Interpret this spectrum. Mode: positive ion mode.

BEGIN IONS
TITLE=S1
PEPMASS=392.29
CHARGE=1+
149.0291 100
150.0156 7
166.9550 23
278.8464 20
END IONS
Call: Reads as siloxane background ion. This scan alone may not settle the call. Eluted at 211 s.

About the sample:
Source: Thalassiosira pseudonana
MS platform: Thermo Scientific LTQ FT Ultra
Preparation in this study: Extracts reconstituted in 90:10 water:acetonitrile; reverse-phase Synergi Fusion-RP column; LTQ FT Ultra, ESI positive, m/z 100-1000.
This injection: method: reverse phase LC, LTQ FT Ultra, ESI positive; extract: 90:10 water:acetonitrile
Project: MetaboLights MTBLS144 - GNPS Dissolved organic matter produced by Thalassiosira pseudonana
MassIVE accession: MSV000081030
